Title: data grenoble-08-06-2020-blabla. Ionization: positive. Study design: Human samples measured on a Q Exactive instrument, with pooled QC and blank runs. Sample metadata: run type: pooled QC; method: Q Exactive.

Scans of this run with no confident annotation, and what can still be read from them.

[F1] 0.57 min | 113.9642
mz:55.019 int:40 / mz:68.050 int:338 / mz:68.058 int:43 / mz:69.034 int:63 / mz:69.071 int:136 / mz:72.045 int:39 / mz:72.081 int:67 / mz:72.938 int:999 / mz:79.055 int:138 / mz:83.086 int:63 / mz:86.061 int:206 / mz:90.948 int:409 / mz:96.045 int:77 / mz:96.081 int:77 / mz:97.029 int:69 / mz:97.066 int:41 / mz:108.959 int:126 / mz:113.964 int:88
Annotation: Probably not a sample metabolite as such: iron adduct ion, FeC2H4NO+. (p = 0.97)

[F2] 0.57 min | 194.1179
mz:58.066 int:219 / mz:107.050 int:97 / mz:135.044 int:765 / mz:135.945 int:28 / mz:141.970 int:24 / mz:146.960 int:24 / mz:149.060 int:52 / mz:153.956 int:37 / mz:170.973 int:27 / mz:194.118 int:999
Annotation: Tentatively (4-carboxyphenyl)methyl-trimethylazanium, C[N+](C)(C)Cc1ccc(C(=O)O)cc1 (C11H16NO2, [M]+). (p = 0.56).
Chance of each structure for C11H16NO2 [M]+: (4-carboxyphenyl)methyl-trimethylazanium, C[N+](C)(C)Cc1ccc(C(=O)O)cc1, p=0.56; (3-carboxyphenyl)methyl-trimethylazanium, C[N+](C)(C)Cc1cccc(C(=O)O)c1, p=0.06; none of these, p=0.38
Peak assignments: 194.118 = precursor; 149.060 = C9H9O2+ (C2H7N lost); 135.044 = C8H7O2+ (C3H9N lost); 107.050 = C7H7O+ (C4H9NO lost); 58.066 = C3H8N+

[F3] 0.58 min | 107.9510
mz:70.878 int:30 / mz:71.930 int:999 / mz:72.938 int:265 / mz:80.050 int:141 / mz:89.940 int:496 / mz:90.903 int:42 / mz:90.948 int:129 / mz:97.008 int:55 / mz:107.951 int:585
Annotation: Reads as inorganic or metal-containing ion. (p = 0.80)

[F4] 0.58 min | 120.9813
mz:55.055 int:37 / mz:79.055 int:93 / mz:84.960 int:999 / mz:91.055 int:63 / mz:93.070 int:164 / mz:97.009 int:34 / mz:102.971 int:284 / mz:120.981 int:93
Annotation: Reads as inorganic or metal-containing ion. (p = 0.80)

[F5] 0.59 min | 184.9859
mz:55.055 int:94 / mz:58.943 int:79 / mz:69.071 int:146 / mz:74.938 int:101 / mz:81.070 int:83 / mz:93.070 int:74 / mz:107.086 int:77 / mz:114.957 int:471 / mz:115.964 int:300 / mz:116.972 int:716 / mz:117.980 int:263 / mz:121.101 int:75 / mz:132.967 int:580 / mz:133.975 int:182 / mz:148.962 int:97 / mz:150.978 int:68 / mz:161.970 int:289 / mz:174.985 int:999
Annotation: Reads as inorganic or metal-containing ion. (p = 0.80)

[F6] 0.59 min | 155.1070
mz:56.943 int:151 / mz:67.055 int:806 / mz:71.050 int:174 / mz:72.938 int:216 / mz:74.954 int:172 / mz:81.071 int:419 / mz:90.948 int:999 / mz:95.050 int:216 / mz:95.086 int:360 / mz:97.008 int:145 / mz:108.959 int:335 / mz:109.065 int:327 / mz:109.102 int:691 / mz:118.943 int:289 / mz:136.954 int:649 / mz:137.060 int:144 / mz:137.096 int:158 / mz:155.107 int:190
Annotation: C9H15O2+; most likely C9H14O2 as [M+H]+. No structure assigned. (p = 0.84).
Peak assignments: 155.107 = precursor; 137.096 = C9H13O+ (H2O lost); 109.102 = C8H13+ (CH2O2 lost); 109.065 = C7H9O+ (C2H6O lost); 95.086 = C7H11+ (C2H4O2 lost); 95.050 = C6H7O+ (C3H8O lost); 81.071 = C6H9+ (C3H6O2 lost); 71.050 = C4H7O+ (C5H8O lost); 67.055 = C5H7+ (C4H8O2 lost)

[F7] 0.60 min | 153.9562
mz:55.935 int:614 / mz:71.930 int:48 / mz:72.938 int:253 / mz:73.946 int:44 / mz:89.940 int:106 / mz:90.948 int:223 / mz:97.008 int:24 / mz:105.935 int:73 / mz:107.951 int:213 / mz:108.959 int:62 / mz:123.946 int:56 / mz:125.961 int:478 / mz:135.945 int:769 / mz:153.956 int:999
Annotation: Reads as inorganic or metal-containing ion. (p = 0.80)

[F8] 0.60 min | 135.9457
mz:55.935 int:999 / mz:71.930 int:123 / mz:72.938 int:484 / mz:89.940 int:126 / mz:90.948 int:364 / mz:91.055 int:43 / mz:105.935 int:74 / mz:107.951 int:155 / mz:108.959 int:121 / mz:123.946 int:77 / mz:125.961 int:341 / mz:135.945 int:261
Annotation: Reads as inorganic or metal-containing ion. (p = 0.80)

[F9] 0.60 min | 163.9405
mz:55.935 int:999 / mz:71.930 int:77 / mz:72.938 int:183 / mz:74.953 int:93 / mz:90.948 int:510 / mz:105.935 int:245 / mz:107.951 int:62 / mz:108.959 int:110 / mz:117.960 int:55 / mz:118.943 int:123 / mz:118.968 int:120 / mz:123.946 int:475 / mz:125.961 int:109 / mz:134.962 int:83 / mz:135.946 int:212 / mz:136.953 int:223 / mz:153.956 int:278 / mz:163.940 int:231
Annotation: Reads as inorganic or metal-containing ion. (p = 0.80)

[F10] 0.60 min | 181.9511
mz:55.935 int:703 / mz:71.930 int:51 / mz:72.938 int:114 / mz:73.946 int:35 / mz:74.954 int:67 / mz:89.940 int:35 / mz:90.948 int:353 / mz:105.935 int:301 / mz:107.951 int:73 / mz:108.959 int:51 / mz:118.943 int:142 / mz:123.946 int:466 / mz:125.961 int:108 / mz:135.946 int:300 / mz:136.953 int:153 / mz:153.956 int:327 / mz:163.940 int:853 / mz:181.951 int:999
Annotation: Reads as inorganic or metal-containing ion. (p = 0.80)

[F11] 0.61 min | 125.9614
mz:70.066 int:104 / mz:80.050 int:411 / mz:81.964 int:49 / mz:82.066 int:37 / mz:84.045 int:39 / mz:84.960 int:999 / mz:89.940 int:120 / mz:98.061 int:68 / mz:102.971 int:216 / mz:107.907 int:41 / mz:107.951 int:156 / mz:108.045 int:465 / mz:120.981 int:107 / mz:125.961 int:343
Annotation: Reads as inorganic or metal-containing ion. A better scan would help confirm this. (p = 0.77)

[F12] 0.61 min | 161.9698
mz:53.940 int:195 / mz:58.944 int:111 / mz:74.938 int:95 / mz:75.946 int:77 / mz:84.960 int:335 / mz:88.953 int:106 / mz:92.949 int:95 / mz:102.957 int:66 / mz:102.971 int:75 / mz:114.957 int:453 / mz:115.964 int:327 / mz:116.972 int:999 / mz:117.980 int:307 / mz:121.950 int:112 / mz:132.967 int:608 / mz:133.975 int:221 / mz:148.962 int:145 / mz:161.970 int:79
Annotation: Reads as inorganic or metal-containing ion. (p = 0.80)

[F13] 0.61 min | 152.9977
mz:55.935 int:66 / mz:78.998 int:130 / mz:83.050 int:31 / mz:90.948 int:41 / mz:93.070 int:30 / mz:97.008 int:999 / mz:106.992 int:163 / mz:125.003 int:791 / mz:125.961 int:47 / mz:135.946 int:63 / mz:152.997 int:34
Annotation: Reads as metal adduct ion. (p = 0.77)

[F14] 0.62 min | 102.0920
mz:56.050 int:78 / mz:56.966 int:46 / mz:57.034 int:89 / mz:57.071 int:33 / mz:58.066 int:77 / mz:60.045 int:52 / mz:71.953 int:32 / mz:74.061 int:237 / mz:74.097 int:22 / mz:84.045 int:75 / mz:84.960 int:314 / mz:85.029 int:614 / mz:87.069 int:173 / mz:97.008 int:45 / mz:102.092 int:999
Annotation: Best ion formula, uncertain: C5H12NO+.

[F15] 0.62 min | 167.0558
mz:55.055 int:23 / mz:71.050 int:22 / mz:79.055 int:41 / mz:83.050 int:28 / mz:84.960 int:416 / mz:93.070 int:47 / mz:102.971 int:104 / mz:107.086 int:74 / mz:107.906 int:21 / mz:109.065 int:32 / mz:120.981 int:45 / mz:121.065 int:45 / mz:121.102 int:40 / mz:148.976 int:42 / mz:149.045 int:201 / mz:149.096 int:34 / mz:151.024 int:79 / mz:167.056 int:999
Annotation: Best ion formula, uncertain: C6H7N4O2+. The call may need more than this one scan.

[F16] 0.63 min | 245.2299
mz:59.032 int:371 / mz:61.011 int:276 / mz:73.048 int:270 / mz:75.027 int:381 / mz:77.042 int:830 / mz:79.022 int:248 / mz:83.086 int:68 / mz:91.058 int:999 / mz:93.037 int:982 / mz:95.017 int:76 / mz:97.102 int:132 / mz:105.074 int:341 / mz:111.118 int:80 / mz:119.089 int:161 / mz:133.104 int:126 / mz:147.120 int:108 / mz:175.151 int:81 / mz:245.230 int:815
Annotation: No confident match or formula.

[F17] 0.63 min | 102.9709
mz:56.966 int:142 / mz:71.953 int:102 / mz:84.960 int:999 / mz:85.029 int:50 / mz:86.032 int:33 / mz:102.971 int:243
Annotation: Neutral losses: H2O to 84.960, CH2O2 to 56.966.

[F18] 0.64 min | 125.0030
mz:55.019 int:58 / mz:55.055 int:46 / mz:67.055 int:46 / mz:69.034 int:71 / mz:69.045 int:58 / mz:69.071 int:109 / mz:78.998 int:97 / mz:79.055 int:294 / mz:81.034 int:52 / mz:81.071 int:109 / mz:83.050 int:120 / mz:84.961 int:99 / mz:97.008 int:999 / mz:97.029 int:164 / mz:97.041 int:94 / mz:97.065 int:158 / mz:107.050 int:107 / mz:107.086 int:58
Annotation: Neutral losses: CO to 97.008.

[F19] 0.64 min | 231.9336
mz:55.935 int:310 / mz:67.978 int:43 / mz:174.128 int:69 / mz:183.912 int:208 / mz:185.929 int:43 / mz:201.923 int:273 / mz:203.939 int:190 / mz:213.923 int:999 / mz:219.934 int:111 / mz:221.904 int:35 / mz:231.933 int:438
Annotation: Reads as inorganic or metal-containing ion. (p = 0.80)

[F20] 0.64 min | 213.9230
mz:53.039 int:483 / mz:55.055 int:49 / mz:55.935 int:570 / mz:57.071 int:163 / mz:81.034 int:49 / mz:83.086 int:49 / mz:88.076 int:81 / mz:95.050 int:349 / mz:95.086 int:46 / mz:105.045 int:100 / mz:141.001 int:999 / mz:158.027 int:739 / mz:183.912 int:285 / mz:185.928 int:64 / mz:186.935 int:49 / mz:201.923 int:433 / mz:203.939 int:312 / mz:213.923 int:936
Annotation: Reads as inorganic or metal-containing ion. (p = 0.80)

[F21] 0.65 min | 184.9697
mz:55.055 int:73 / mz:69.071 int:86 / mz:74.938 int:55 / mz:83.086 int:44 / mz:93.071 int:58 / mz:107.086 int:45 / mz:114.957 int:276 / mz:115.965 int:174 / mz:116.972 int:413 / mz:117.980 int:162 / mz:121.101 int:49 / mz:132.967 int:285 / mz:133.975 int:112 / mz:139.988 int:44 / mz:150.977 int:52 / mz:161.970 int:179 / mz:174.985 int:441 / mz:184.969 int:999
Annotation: Reads as inorganic or metal-containing ion. (p = 0.80)

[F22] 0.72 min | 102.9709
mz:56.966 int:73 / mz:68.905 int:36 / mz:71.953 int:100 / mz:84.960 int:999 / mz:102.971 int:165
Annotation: Reads as inorganic or metal-containing ion. (p = 0.80)

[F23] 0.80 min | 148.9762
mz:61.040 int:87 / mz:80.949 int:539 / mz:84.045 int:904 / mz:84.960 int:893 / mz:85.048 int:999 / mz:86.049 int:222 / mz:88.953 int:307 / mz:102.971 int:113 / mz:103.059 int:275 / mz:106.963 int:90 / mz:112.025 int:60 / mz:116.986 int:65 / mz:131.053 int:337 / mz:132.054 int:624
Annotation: Probably not a sample metabolite as such: iron adduct ion, FeC2H7NO3+. A better scan would help confirm this. (p = 0.89)

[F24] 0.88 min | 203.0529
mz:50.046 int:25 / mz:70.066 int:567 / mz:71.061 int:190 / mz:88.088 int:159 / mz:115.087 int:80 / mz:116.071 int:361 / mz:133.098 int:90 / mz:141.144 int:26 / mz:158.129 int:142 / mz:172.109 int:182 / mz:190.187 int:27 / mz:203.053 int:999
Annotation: Unassigned.

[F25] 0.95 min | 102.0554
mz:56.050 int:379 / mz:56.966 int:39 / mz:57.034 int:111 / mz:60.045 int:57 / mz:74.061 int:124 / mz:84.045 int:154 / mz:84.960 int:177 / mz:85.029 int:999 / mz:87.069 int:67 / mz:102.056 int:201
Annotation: C4H8NO2+; most likely C4H7NO2 as [M+H]+. No structure assigned. (p = 0.73).
Chance of each structure for C4H7NO2 [M+H]+: Acetoacetamide, CC(=O)CC(N)=O, p=0.13; none of these, p=0.87
Peak assignments: 102.056 = precursor; 85.029 = C4H5O2+ (NH3 lost); 84.045 = C4H6NO+ (H2O lost); 74.061 = C3H8NO+ (CO lost); 60.045 = C2H6NO+ (C2H2O lost); 57.034 = C3H5O+ (CH3NO lost); 56.050 = C3H6N+ (CH2O2 lost)
